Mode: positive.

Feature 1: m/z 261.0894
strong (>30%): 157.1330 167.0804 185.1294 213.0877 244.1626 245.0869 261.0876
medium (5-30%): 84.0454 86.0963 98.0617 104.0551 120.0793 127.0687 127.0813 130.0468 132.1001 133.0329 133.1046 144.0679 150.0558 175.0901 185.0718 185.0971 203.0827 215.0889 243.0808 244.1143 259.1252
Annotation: [M+H]+ of C10H16N2O4S; a weak lead is PyroGlu-Met, CSCCC(NC(=O)C1CCC(=O)N1)C(=O)O or something close to it. It comes off at 1.6 min.
Chance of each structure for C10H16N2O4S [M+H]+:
PyroGlu-Met, CSCCC(NC(=O)C1CCC(=O)N1)C(=O)O 0.35
CSCCC(NC(=O)C1CC(=O)CN1)C(=O)O (in silico) 0.03
none of these 0.62
Fragment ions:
m/z 261.0876 C10H17N2O4S+ precursor
m/z 243.0808 C10H15N2O3S+ (H2O lost)
m/z 213.0877 C9H13N2O4+ (CH4S lost)
m/z 203.0827 C8H15N2O2S+ (C2H2O2 lost)
m/z 185.1294 C9H17N2O2+ (CO2S lost)
m/z 175.0901 C7H15N2OS+ (C3H2O3 lost)
m/z 167.0804 C8H11N2O2+ (C2H6O2S lost)
m/z 157.1330 C8H17N2O+ (C2O3S lost)
m/z 150.0558 C8H8NO2+ (C2H9NO2S lost)
m/z 133.0329 C5H9O2S+ (C5H8N2O2 lost)
m/z 132.1001 C6H14NO2+ (C4H3NO2S lost)
m/z 120.0793 C8H10N+ (C2H7NO4S lost)
m/z 98.0617 C5H8NO+ (C5H9NO3S lost)
m/z 86.0963 C5H12N+ (C5H5NO4S lost)
m/z 84.0454 C4H6NO+ (C6H11NO3S lost)

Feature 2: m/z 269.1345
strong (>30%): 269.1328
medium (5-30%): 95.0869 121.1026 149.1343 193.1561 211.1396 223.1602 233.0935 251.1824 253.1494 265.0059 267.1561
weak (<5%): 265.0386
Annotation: Low-mass fragments fit 121.1026 C9H13+, 95.0869 C7H11+. It comes off at 4.9 min.

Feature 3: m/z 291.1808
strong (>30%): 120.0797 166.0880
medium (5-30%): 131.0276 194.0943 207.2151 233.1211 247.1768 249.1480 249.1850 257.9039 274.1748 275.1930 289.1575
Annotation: Tentative formulas, best first: C15H23N4O2+ (54% of fragment height). It comes off at 5.0 min.

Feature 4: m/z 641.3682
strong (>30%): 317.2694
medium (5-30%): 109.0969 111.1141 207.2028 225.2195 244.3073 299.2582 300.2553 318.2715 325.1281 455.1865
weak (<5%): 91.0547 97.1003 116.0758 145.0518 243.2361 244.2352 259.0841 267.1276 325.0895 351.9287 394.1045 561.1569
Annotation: Ion formula probably C30H57O14+. It comes off at 5.4 min.
Fragment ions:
m/z 325.1281 C16H21O7+
m/z 325.0895 C15H17O8+
m/z 317.2694 C18H37O4+
m/z 299.2582 C18H35O3+
m/z 225.2195 C15H29O+
m/z 97.1003 C7H13+
m/z 91.0547 C7H7+

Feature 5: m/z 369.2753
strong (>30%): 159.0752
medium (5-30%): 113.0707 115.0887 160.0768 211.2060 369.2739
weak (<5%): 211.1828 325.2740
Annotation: Likely formula C20H36N2O4 ([M+H]+, ion C20H37N2O4+). It comes off at 5.5 min.
Fragment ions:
m/z 369.2739 C20H37N2O4+ precursor
m/z 211.2060 C14H27O+ (C6H10N2O3 lost)
m/z 159.0752 C6H11N2O3+
m/z 113.0707 C5H9N2O+

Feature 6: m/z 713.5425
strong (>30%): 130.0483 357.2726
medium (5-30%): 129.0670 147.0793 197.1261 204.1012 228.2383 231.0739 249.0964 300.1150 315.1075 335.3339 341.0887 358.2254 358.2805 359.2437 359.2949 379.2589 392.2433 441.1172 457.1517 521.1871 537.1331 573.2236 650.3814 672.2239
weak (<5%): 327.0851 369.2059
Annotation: Likely formula C19H36N2O4 ([2M+H]+, ion C38H73N4O8+). Another ion of the same compound would help confirm this. It comes off at 5.6 min.
Fragment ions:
m/z 392.2433 C22H34NO5+
m/z 359.2949 C24H39O2+
m/z 357.2726 C19H37N2O4+
m/z 335.3339 C23H43O+
m/z 204.1012 C12H14NO2+
m/z 147.0793 C10H11O+
m/z 129.0670 C5H9N2O2+

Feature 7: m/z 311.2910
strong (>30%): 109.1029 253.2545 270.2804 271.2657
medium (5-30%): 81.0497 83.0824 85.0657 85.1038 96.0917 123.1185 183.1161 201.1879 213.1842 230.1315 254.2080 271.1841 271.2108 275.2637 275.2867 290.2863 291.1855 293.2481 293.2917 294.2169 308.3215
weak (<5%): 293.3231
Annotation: Low-mass fragments fit 109.1029 C8H13+. It comes off at 7.9 min.

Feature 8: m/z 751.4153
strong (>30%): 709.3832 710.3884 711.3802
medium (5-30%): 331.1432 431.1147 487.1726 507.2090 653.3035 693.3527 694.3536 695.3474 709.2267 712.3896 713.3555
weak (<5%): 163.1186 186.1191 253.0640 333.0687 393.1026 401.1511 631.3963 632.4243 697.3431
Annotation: Unassigned. It comes off at 8.8 min.

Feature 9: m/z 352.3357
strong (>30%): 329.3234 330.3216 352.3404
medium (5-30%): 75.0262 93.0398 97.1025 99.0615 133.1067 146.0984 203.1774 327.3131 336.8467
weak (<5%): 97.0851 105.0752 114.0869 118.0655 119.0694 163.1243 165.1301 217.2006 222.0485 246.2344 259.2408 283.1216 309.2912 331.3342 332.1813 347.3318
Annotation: Low-mass fragments fit 119.0694 C5H11O3+, 97.1025 C7H13+. It comes off at 9.4 min.

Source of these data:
Organism or sample type: Staphylococcus epidermidis
Acquired on: maXis
Preparation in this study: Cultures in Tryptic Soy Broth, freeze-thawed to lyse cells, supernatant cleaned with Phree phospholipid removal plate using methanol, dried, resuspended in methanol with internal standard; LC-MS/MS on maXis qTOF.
Medium: Tryptic Soy Broth
Setting: healthy human skin isolate
Material: bacterial culture supernatant extract
Extract: methanol
Dataset: Staphylococcus healthy skin isolates
